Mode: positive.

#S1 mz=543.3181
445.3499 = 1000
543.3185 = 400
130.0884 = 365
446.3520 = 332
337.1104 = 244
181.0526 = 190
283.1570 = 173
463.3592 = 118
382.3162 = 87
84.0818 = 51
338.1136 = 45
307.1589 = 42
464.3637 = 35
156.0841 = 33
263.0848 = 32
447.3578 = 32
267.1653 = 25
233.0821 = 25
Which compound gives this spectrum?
Low-mass fragments fit 130.0884 C6H12NO2+, 84.0818 C5H10N+. No formula scored well. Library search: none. Eluted at 218 s.

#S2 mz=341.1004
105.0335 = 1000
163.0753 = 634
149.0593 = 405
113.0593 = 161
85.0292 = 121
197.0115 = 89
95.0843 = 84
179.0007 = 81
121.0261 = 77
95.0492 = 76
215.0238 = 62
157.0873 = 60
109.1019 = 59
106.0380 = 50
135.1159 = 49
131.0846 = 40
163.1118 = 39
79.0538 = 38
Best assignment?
Ranked ion formulas (unconfirmed): C14H17N2O8+ (93% of fragment height). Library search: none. Eluted at 309 s.

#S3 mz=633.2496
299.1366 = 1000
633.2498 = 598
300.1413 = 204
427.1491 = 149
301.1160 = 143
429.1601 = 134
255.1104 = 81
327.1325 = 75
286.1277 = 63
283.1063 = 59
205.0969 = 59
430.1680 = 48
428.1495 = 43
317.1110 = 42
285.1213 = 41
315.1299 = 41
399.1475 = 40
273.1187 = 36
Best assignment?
Ranked ion formulas (unconfirmed): C27H41N2O15+ (100% of fragment height). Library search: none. Eluted at 316 s.

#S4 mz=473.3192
361.1930 = 1000 C21H30O3P+
305.1313 = 445 C17H22O3P+
149.0596 = 307
362.1964 = 214
249.0679 = 196 C13H14O3P+
417.2549 = 184 C25H38O3P+ (loss of C4H8)
307.2640 = 172
306.1337 = 132
105.0342 = 54
418.2551 = 51
261.1084 = 44
147.1170 = 35
250.0663 = 35
95.0859 = 33
150.0615 = 29
245.2249 = 27
173.0357 = 27
308.2655 = 26
Which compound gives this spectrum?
Likely formula C29H45O3P ([M+H]+, ion C29H46O3P+). Class: Benzene and substituted derivatives. This scan alone may not settle the call. (p = 0.87). Eluted at 560 s.
Chance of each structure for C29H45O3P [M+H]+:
- 0.22 CC(C)(C)c1ccc(OP(C)(=O)Oc2ccc(C(C)(C)C)cc2C(C)(C)C)c(C(C)(C)C)c1
- 0.12 bis(2,4-ditert-butylphenyl) methyl phosphite, COP(Oc1ccc(C(C)(C)C)cc1C(C)(C)C)Oc1ccc(C(C)(C)C)cc1C(C)(C)C
- 0.10 Cc1cc(C(C)(C)C)c(OP(O)Oc2ccc(C(C)(C)C)cc2C(C)(C)C)c(C(C)(C)C)c1
- 0.56 not listed

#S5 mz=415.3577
151.0760 = 1000 C9H11O2+
177.0909 = 286 C11H13O2+
191.1069 = 192 C12H15O2+
413.3192 = 92
152.0790 = 92
205.1239 = 87 C13H17O2+
163.0749 = 59 C10H11O2+
149.0957 = 56 C10H13O+
412.3648 = 53
135.0808 = 46 C9H11O+
190.0996 = 43
Which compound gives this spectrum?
Ion formula probably C28H47O2+. Class: Prenol lipids. (p = 0.87). Eluted at 587 s.
Chance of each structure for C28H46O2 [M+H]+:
- 0.28 CC(C)=CCCC(C)CCCC(C)CCCC1(C)CCc2cc(O)c(C)c(C)c2O1
- 0.13 CC(C)=CCCC(C)CCCC(C)CCCC1(C)CCc2c(C)c(O)cc(C)c2O1
- 0.59 not listed

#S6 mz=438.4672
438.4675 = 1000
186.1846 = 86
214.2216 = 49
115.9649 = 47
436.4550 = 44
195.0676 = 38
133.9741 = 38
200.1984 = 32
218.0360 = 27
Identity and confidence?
Likely formula C29H59NO ([M+H]+, ion C29H60NO+). Eluted at 675 s.

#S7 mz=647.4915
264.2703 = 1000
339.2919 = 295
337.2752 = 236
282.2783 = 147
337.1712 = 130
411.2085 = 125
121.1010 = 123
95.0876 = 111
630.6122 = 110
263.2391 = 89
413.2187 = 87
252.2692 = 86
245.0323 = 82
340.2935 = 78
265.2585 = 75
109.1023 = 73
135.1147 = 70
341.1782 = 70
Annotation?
Low-mass fragments fit 109.1023 C8H13+, 95.0876 C7H11+. No formula scored well. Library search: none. Eluted at 702 s.

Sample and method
Organism: Homo sapiens
MS platform: maXis
Preparation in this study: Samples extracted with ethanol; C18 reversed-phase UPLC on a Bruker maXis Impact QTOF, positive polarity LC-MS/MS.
Clinical group: healthy late preterm infant
Method: C18 RP-UPLC maXis Impact positive mode
Material: feces
Tags: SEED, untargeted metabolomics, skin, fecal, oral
